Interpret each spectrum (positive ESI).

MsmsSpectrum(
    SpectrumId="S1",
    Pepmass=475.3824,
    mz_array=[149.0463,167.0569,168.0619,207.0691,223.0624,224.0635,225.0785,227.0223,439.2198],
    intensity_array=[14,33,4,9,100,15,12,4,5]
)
Reads as siloxane background ion. Elutes at 164 s.

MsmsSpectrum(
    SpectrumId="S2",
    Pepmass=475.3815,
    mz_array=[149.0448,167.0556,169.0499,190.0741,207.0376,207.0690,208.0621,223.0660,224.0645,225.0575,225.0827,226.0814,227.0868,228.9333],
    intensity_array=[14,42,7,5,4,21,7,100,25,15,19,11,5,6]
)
Reads as siloxane background ion. Elutes at 196 s.

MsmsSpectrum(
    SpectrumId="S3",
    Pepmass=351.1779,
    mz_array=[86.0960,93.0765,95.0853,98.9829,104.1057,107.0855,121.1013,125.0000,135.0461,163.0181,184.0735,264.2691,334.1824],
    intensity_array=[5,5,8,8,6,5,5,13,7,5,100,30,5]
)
Small ions: 95.0853 C7H11+, 86.0960 C5H12N+. Elutes at 515 s.

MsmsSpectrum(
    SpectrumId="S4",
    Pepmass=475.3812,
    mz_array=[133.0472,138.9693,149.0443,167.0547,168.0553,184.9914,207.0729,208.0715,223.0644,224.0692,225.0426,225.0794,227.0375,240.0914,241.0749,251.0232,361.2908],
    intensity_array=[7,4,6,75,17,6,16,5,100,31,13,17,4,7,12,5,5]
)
Reads as siloxane background ion. Elutes at 259 s.

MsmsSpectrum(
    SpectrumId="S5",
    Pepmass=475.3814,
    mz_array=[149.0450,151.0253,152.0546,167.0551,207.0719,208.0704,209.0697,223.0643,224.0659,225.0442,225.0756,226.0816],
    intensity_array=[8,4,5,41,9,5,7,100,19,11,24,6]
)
Reads as siloxane background ion. Elutes at 98 s.

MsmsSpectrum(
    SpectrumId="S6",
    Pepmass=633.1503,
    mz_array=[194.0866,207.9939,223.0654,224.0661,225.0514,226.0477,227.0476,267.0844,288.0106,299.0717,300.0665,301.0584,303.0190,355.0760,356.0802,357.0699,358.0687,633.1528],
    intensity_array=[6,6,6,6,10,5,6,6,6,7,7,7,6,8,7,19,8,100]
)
Not annotated. Elutes at 564 s.

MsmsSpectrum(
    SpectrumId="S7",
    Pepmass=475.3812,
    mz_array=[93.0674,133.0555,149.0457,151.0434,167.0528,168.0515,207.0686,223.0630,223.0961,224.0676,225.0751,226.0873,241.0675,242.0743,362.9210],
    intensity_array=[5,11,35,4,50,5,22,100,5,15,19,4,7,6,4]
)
Reads as siloxane background ion. Elutes at 66 s.

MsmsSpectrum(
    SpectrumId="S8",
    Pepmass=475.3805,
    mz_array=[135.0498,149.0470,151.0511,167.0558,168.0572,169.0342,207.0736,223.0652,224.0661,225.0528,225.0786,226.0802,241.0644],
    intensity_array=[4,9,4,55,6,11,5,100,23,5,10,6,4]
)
Reads as siloxane background ion. Elutes at 132 s.

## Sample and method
Acquired on: maXis
Preparation in this study: Synthetic standards diluted 1 in 50 and analysed by LC-MS/MS on a Bruker maXis instrument.
Sample metadata: run type: standard; material: cholic acid conjugated with tyrosine; method: Bruker maXis, 1 in 50 dilution
Title: Amino Acid Conjugate Bile Acids
MassIVE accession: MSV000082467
